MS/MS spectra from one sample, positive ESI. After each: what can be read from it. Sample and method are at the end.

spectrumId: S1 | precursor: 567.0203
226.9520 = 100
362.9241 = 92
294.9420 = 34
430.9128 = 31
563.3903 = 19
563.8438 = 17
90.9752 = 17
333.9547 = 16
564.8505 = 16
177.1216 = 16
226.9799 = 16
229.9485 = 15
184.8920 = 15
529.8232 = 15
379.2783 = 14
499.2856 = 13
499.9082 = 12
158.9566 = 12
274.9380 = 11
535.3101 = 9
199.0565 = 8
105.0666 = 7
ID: Reads as inorganic or metal-containing ion. Confidence 0.65. Retention 534 s.

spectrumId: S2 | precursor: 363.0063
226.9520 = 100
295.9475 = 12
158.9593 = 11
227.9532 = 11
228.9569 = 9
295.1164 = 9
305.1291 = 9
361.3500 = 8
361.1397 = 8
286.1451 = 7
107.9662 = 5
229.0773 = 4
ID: Reads as inorganic or metal-containing ion. A better scan would help confirm this. Confidence 0.78. Retention 548 s.

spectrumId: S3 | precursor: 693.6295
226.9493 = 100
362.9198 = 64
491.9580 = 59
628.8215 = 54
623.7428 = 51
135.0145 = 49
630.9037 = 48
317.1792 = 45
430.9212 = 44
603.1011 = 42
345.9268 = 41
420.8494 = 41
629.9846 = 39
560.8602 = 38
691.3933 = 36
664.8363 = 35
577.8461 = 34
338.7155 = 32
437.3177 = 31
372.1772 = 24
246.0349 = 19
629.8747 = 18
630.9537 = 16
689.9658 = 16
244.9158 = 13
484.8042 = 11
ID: Reads as inorganic or metal-containing ion. Confidence 0.65. Retention 406 s.

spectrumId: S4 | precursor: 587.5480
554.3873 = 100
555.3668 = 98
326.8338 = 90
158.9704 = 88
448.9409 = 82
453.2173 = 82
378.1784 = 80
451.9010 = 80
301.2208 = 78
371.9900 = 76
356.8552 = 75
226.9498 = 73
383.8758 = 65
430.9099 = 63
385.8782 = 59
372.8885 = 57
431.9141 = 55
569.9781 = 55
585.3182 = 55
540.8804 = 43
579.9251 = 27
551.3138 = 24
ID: Reads as inorganic or metal-containing ion. Confidence 0.65. Retention 499 s.

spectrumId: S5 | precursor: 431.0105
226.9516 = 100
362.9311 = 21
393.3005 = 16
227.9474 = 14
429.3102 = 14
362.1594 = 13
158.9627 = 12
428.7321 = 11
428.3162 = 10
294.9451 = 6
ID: Reads as inorganic or metal-containing ion. Confidence 0.65. Retention 528 s.

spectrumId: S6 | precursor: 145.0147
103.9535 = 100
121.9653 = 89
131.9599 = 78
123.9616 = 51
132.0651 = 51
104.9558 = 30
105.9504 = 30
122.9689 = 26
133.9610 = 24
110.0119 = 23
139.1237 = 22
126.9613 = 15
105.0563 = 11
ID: Reads as inorganic or metal-containing ion. Confidence 0.80. Retention 449 s.

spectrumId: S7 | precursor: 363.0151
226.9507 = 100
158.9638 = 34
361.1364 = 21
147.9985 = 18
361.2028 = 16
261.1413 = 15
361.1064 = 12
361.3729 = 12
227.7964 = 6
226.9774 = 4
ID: Reads as inorganic or metal-containing ion. A better scan would help confirm this. Confidence 0.77. Retention 552 s.

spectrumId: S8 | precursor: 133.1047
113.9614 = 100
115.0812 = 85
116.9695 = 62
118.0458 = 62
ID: Tentative composition C7H17S+. Retention 300 s.

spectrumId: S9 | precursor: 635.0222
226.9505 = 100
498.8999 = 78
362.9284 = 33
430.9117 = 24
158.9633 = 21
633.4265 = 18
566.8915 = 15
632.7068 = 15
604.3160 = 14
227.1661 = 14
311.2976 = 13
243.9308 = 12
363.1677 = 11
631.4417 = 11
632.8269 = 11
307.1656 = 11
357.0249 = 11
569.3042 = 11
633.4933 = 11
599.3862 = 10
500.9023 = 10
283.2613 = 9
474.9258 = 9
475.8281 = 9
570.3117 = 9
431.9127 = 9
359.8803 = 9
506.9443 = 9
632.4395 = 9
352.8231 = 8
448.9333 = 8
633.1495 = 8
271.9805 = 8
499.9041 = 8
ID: Reads as inorganic or metal-containing ion. Confidence 0.65. Retention 551 s.

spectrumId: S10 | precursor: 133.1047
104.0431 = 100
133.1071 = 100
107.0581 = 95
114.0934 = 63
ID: Tentative composition C7H17S+. Retention 409 s.

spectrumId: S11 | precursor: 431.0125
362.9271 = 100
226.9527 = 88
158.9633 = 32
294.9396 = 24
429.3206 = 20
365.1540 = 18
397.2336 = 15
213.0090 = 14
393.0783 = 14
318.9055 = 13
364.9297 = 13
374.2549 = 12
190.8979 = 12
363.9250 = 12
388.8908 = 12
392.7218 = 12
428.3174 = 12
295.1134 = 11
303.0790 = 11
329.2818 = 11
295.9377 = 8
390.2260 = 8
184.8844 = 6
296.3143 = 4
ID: Reads as inorganic or metal-containing ion. A better scan would help confirm this. Confidence 0.71. Retention 538 s.

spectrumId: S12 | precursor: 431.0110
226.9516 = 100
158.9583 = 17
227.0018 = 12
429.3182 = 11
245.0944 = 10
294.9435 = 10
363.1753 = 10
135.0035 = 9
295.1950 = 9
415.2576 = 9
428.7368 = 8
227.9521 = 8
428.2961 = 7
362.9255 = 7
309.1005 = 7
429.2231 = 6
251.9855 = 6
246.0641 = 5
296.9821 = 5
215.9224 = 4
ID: Reads as inorganic or metal-containing ion. A better scan would help confirm this. Confidence 0.75. Retention 550 s.

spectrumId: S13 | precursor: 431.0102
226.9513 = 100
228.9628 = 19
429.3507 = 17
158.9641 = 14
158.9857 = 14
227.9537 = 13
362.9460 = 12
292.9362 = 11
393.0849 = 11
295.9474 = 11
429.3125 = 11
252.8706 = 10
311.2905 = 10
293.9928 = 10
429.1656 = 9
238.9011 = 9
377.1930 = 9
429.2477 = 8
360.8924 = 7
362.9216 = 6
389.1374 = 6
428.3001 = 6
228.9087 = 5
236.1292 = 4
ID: Reads as inorganic or metal-containing ion. Confidence 0.65. Retention 536 s.

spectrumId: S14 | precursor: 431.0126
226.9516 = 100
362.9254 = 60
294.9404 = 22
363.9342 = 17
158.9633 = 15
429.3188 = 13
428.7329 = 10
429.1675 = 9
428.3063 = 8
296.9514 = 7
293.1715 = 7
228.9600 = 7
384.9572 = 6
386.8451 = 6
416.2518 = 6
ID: Reads as inorganic or metal-containing ion. Confidence 0.80. Retention 549 s.

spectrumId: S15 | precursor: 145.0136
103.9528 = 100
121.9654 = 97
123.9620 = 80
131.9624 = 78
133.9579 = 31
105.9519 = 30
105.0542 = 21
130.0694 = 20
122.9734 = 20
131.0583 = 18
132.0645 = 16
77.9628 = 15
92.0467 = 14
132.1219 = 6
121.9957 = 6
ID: Reads as inorganic or metal-containing ion. Confidence 0.80. Retention 495 s.

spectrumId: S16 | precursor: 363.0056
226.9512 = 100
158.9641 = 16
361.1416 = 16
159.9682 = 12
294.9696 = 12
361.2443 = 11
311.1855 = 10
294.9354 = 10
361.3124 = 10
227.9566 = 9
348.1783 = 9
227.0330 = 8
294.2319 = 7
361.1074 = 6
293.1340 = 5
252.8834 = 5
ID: Reads as inorganic or metal-containing ion. Confidence 0.80. Retention 549 s.

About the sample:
Organism listed for the study: Homo sapiens
Mass spectrometer: maXis
Data set: 3D molecular analysis of skin surface -man -Woman. MS/MS Data
